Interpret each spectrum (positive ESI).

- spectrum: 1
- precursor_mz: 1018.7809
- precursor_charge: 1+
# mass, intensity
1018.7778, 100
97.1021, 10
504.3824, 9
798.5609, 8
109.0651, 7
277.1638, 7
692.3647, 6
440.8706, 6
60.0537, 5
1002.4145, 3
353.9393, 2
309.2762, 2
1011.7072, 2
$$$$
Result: By mass alone: 109.0651 C7H9O+, 97.1021 C7H13+. tR 330 s.

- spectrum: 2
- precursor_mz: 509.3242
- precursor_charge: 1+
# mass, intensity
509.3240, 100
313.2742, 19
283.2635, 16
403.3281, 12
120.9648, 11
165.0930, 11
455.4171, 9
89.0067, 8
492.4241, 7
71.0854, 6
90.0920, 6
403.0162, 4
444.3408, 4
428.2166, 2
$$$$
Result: By mass alone: 90.0920 C4H12NO+, 71.0854 C5H11+. tR 323 s.

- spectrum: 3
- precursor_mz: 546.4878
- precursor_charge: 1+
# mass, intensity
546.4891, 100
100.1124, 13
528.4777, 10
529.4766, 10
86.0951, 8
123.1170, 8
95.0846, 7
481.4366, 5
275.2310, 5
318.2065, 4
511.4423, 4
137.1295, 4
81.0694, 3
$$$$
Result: By mass alone: 123.1170 C9H15+, 100.1124 C6H14N+, 81.0694 C6H9+. tR 349 s.

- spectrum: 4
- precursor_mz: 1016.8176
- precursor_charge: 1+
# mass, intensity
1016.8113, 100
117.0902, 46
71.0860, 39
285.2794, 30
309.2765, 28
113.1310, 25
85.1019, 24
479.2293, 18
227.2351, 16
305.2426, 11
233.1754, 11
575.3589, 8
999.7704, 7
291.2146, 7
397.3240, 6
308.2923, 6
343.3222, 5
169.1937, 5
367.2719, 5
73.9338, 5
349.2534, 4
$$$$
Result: By mass alone: 85.1019 C6H13+, 71.0860 C5H11+. tR 327 s.

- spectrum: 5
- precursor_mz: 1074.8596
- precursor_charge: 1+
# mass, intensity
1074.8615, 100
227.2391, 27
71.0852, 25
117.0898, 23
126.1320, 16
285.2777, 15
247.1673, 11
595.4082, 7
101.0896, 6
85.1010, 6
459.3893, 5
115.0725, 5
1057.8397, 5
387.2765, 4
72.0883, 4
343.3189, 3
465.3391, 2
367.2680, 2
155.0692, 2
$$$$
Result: By mass alone: 85.1010 C6H13+, 71.0852 C5H11+. tR 328 s.

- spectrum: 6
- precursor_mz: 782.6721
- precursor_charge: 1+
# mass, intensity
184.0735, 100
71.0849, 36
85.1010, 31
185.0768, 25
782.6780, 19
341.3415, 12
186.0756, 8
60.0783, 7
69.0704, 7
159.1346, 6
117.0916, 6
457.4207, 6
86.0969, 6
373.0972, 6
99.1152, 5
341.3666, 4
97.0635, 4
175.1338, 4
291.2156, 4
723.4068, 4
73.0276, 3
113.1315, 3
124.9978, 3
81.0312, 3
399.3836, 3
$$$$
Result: By mass alone: 117.0916 C6H13O2+, 86.0969 C5H12N+, 85.1010 C6H13+, 71.0849 C5H11+, 69.0704 C5H9+. tR 359 s.

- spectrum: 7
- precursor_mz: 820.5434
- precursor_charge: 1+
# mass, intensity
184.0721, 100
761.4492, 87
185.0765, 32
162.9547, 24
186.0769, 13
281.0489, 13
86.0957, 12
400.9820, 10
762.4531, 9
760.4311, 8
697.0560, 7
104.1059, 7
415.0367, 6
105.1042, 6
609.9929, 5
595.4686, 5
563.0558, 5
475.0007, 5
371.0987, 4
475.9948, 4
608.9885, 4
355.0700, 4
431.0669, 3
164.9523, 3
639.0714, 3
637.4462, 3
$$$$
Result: By mass alone: 104.1059 C5H14NO+, 86.0957 C5H12N+. tR 367 s.

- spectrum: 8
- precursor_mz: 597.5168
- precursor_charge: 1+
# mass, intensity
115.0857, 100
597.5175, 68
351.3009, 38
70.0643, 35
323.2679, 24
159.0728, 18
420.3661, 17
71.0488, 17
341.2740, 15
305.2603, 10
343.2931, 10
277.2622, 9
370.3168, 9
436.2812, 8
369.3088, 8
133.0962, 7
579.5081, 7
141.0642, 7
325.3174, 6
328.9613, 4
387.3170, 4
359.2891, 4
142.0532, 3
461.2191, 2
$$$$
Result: By mass alone: 133.0962 C5H13N2O2+, 115.0857 C5H11N2O+, 70.0643 C4H8N+. tR 356 s.

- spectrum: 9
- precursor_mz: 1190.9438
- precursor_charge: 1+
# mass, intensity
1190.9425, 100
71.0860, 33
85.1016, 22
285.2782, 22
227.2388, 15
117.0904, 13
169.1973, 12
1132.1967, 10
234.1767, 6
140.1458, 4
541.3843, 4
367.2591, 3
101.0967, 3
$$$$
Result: By mass alone: 101.0967 C6H13O+, 85.1016 C6H13+, 71.0860 C5H11+. tR 335 s.

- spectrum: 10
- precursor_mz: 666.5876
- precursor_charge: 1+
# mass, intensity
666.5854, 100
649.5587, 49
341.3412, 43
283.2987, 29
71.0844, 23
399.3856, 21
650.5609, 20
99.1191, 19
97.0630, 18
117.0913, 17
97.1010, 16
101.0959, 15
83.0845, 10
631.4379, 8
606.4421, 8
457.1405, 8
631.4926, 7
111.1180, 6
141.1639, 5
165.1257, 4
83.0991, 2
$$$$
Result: Formula candidates: C44H76NO3+ (score 0.85, explains 66%). The first would be C44H72O3 as [M+NH4]+. Assuming C44H76NO3+: peaks explained: 649.5587 C44H73O3+, 341.3412 C22H45O2+, 283.2987 C19H39O+, 117.0913 C6H13O2+, 97.1010 C7H13+, 71.0844 C5H11+. tR 351 s.

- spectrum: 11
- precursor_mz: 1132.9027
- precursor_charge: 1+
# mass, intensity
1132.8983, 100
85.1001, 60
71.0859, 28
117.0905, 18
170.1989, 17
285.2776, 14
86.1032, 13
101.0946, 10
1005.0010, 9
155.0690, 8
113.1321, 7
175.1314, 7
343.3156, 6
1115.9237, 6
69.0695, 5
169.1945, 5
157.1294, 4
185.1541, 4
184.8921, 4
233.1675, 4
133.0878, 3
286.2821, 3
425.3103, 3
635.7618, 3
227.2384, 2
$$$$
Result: By mass alone: 169.1945 C12H25+, 113.1321 C8H17+, 85.1001 C6H13+, 71.0859 C5H11+, 69.0695 C5H9+. tR 331 s.

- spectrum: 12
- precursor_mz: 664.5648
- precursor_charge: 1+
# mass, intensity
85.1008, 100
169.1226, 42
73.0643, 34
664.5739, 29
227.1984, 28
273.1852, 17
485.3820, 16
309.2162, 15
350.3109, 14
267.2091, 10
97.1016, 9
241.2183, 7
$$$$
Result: By mass alone: 169.1226 C10H17O2+, 97.1016 C7H13+, 85.1008 C6H13+. tR 353 s.

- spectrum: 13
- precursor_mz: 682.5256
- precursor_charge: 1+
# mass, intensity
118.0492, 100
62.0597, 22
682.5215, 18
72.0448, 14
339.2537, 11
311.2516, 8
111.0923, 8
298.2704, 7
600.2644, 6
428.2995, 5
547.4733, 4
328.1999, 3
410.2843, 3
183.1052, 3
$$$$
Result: By mass alone: 118.0492 C4H8NO3+, 111.0923 C6H11N2+, 72.0448 C3H6NO+, 62.0597 C2H8NO+. tR 357 s.

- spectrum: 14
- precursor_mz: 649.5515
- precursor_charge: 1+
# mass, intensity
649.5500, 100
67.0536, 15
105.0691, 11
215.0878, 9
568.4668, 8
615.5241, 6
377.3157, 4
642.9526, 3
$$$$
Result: By mass alone: 105.0691 C8H9+, 67.0536 C5H7+. tR 365 s.

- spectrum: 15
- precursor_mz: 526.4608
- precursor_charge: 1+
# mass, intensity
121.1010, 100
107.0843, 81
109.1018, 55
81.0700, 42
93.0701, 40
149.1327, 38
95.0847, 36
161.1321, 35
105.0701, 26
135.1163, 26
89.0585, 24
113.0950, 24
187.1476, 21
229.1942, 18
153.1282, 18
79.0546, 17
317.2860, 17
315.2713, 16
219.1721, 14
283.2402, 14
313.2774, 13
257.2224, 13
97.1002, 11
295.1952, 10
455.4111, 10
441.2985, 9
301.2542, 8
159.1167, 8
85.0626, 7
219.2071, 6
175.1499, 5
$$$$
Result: By mass alone: 161.1321 C12H17+, 149.1327 C11H17+, 121.1010 C9H13+, 109.1018 C8H13+, 105.0701 C8H9+, 95.0847 C7H11+, 93.0701 C7H9+, 81.0700 C6H9+. tR 320 s.

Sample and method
Mass spectrometer: 6560 Q-TOF LC/MS
Study design: Untargeted LC-HRMS lipidomics platform applied to zebrafish liver tissue.
Run details: run type: pooled QC
Project: Lipidomics of zebrafish liver tissues
